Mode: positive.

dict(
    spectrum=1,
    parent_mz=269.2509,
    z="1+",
    peakList=[(95.087, 32, "C7H11+"), (97.102, 18, "C7H13+"), (109.102, 100, "C8H13+"), (111.118, 31, "C8H15+"), (121.103, 20, "C9H13+"), (123.118, 92, "C9H15+"), (127.113, 35, "C8H15O+"), (135.118, 22, "C10H15+"), (137.134, 54, "C10H17+"), (149.134, 34), (151.150, 25, "C11H19+"), (163.150, 38), (177.166, 20), (191.182, 49, "C14H23+"), (193.197, 16, "C14H25+"), (233.229, 35, "C17H29+"), (251.203, 15), (269.250, 57, "C17H33O2+ precursor")]
)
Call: Best ion formula, uncertain: C17H33O2+. RT = 15.6 min

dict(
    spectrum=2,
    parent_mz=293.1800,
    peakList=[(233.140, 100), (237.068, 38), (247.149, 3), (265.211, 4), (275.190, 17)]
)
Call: Best ion formula, uncertain: C17H25O4+. This scan alone may not settle the call. Much of the strong signal is not assigned to this ion. RT = 14.1 min

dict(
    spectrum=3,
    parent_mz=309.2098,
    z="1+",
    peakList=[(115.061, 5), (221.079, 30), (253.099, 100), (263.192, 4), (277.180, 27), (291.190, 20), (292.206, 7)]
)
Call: Ion formula C18H29O4+; adduct and structure open. This scan alone may not settle the call. Much of the strong signal is not assigned to this ion. RT = 13.4 min

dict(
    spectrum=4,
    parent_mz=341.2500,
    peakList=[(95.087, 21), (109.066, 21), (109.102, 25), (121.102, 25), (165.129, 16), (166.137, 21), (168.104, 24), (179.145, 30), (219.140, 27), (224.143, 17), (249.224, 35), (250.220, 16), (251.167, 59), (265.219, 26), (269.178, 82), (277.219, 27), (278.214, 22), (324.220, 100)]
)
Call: Ranked ion formulas (unconfirmed): C18H33N2O4+ (score 0.50, explains 95%). Assuming C18H33N2O4+: main product ions: 324.220 C18H30NO4+, 278.214 C17H28NO2+, 269.178 C15H25O4+, 265.219 C17H29O2+, 251.167 C15H23O3+, 250.220 C16H28NO+, 249.224 C17H29O+, 179.145 C12H19O+, 168.104 C9H14NO2+, 165.129 C11H17O+, 121.102 C9H13+, 109.102 C8H13+, 109.066 C7H9O+, 95.087 C7H11+. RT = 13.3 min

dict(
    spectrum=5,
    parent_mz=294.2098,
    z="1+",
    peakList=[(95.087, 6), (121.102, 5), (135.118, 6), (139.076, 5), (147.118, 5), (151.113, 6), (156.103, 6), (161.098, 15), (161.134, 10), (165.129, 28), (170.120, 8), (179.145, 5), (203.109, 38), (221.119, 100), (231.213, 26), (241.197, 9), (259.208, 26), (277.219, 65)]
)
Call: Best ion formula, uncertain: C17H28NO3+. This scan alone may not settle the call. RT = 12.9 min

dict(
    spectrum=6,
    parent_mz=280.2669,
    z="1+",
    peakList=[(95.087, 15, "C7H11+"), (97.102, 6, "C7H13+"), (109.102, 13, "C8H13+"), (114.093, 7, "C6H12NO+"), (121.103, 9, "C9H13+"), (123.118, 11, "C9H15+"), (128.108, 6, "C7H14NO+"), (135.118, 6, "C10H15+"), (147.118, 7, "C11H15+"), (149.134, 6, "C11H17+"), (151.150, 6, "C11H19+"), (161.134, 6), (163.150, 7, "C12H19+"), (165.165, 6, "C12H21+"), (179.182, 6, "C13H23+"), (245.229, 48, "C18H29+"), (263.240, 62, "C18H31O+"), (280.267, 100, "C18H34NO+ precursor")]
)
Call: Tentatively the lipid FA 18:2 amide (C18H33NO, [M+H]+). RT = 15.6 min

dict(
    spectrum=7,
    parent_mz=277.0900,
    peakList=[(133.030, 12, "C8H5O2+"), (193.067, 89, "C14H9O+"), (221.098, 10, "C16H13O+"), (231.083, 10, "C17H11O+"), (233.062, 24, "C16H9O2+"), (233.099, 6, "C17H13O+"), (249.094, 8, "C17H13O2+"), (259.078, 24, "C18H11O2+"), (277.089, 100, "C18H13O3+ precursor")]
)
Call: Best ion formula, uncertain: C18H13O3+. RT = 15.8 min

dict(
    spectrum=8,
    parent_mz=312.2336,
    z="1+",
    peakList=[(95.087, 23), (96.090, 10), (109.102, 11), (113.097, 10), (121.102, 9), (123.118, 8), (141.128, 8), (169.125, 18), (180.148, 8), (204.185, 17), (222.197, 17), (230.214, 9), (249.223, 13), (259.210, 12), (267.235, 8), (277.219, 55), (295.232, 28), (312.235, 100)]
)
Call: Best ion formula, uncertain: C21H30NO+. RT = 13.7 min

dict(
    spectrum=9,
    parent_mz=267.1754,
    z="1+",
    peakList=[(95.087, 6, "C7H11+"), (97.066, 3), (98.985, 100, "H4O4P+"), (155.144, 6, "C10H19O+"), (179.108, 3), (253.185, 4)]
)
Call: Likely formula C12H27O4P ([M+H]+, ion C12H28O4P+). Likely class: Organic phosphoric acids and derivatives. RT = 13.6 min.
Ranked candidates for C12H27O4P [M+H]+: Tributyl phosphate, CCCCOP(=O)(OCCCC)OCCCC, p=17% | Triisobutyl phosphate, CC(C)COP(=O)(OCC(C)C)OCC(C)C, p=3% | none of these, p=80%

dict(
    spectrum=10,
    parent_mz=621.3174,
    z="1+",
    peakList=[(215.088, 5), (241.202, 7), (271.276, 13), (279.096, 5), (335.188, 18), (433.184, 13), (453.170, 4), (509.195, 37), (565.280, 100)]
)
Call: Ion formula C33H51O7P2+; adduct and structure open. This scan alone may not settle the call. RT = 14.4 min

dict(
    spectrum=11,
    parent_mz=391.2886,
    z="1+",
    peakList=[(123.120, 4, "C9H15+"), (129.108, 4), (138.154, 4), (149.025, 100, "C8H5O3+"), (153.074, 4), (167.036, 7, "C8H7O4+"), (170.912, 4), (246.267, 4), (279.044, 23), (288.890, 5), (335.107, 38), (358.203, 4), (373.184, 7), (373.277, 4), (391.284, 33, "C24H39O4+ precursor")]
)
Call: Likely formula C24H38O4 ([M+H]+, ion C24H39O4+). Likely class: Benzene and substituted derivatives. RT = 14.0 min.
Ranked candidates for C24H38O4 [M+H]+: 2-(8-butyldodecoxycarbonyl)benzoic acid, CCCCC(CCCC)CCCCCCCOC(=O)c1ccccc1C(=O)O, p=6% | Dioctyl Phthalate, CCCCCCCCOC(=O)c1ccccc1C(=O)OCCCCCCCC, p=5% | 2-hexadecoxycarbonylbenzoic acid, CCCCCCCCCCCCCCCCOC(=O)c1ccccc1C(=O)O, p=3% | none of these, p=86%

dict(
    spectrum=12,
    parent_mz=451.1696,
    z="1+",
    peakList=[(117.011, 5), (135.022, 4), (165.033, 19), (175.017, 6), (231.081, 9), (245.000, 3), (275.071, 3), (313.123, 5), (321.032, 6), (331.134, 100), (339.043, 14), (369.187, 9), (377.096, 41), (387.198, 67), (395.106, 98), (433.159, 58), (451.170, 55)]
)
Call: Mass differences fit H2O to 433.159, C4H8 to 395.106. Ranked ion formulas (unconfirmed): C26H28O5P+ (score 0.13, explains 98%). RT = 13.1 min

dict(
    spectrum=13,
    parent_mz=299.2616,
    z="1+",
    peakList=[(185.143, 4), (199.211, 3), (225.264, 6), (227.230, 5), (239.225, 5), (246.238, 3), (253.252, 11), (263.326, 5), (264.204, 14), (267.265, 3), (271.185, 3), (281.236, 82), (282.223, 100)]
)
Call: Best ion formula, uncertain: C18H35O3+. This scan alone may not settle the call. Much of the strong signal is not assigned to this ion. RT = 15.5 min

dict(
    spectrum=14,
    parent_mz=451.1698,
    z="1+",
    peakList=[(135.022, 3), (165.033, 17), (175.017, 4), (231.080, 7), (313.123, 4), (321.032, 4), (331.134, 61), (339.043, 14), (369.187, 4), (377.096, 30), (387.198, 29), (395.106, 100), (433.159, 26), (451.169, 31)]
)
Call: Mass differences fit H2O to 433.159, C4H8 to 395.106. Ranked ion formulas (unconfirmed): C26H28O5P+ (score 0.13, explains 98%). RT = 14.6 min

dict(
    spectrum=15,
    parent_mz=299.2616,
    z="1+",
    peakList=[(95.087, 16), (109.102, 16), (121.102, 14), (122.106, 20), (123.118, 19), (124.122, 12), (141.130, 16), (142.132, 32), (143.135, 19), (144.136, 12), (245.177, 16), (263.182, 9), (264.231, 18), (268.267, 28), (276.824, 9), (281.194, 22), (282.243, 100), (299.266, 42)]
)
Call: Best ion formula, uncertain: C18H35O3+. RT = 15.5 min

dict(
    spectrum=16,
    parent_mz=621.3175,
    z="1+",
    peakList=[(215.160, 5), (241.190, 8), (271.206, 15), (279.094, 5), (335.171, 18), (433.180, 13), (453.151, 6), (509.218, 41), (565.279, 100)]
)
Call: Ion formula C33H51O7P2+; adduct and structure open. This scan alone may not settle the call. RT = 13.4 min

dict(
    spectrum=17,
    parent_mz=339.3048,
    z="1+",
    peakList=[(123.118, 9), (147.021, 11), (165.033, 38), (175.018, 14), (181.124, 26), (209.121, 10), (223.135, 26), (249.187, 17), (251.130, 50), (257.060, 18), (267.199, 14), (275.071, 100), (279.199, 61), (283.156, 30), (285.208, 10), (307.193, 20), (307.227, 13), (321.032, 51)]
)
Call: No annotation. RT = 13.3 min

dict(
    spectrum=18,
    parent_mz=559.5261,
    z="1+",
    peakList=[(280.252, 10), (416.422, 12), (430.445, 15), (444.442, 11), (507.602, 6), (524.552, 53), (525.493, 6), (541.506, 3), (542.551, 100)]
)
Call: Best ion formula, uncertain: C36H67N2O2+. This scan alone may not settle the call. Much of the strong signal is not assigned to this ion. RT = 15.1 min

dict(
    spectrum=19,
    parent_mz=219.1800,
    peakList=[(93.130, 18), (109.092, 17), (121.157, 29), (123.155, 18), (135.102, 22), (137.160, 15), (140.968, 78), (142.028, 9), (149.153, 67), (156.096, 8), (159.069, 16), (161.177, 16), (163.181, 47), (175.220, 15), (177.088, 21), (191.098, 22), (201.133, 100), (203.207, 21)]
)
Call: No confident match or formula. RT = 14.0 min

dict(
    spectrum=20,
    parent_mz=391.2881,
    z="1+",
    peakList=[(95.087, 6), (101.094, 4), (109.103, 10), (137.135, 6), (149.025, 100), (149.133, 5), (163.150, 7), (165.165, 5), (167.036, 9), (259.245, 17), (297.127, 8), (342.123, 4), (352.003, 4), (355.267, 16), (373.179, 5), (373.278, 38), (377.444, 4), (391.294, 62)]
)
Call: Mass differences fit H2O to 373.278, 2 H2O to 355.267, C5H8O4 to 259.245. Ranked ion formulas (unconfirmed): C24H39O4+ (score 0.89, explains 69%). Assuming C24H39O4+: assigned ions: 373.278 C24H37O3+, 355.267 C24H35O2+, 259.245 C19H31+, 167.036 C8H7O4+, 165.165 C12H21+, 163.150 C12H19+, 149.133 C11H17+, 149.025 C8H5O3+, 137.135 C10H17+, 109.103 C8H13+, 95.087 C7H11+. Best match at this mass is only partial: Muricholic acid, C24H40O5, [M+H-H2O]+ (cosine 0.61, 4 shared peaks). RT = 12.7 min

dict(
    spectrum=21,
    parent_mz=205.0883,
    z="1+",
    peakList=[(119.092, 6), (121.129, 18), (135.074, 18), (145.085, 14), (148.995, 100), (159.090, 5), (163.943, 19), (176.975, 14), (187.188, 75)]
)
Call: Ion formula C12H13O3+; adduct and structure open. This scan alone may not settle the call. Much of the strong signal is not assigned to this ion. RT = 16.0 min

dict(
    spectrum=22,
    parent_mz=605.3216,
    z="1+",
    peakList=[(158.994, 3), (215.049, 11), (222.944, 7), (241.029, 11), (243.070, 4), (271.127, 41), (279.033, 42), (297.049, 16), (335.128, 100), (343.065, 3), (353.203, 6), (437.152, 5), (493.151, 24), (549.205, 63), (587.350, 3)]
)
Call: Ion formula C33H51O6P2+; adduct and structure open. This scan alone may not settle the call. RT = 12.8 min

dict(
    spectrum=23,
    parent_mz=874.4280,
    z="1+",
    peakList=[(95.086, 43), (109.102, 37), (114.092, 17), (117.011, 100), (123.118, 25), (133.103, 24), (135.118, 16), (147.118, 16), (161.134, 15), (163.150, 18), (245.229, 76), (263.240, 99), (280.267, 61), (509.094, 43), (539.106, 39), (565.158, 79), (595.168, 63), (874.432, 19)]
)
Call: Not annotated. RT = 14.6 min

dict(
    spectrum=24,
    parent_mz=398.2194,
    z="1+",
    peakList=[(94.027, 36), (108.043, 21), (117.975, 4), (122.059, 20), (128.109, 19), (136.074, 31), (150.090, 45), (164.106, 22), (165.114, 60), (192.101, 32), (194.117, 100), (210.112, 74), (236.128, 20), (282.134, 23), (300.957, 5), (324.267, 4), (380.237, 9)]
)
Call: Ranked ion formulas (unconfirmed): C20H32NO7+ (score 0.23, explains 89%). RT = 14.5 min

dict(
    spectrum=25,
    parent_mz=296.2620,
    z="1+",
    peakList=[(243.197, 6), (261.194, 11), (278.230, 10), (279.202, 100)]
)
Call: Best ion formula, uncertain: C18H34NO2+. Much of the strong signal is not assigned to this ion. RT = 13.7 min

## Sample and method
Sample origin: Mus musculus
MS platform: LTQ Orbitrap Velos
Study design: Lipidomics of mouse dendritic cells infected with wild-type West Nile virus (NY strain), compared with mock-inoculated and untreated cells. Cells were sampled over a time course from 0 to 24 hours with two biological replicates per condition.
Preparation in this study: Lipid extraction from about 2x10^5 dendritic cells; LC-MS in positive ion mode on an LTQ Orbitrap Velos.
Material: dendritic cells
Method: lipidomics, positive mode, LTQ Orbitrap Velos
Time: 12 h
Treatment: West Nile virus wild type (WNV-NY)
Dataset: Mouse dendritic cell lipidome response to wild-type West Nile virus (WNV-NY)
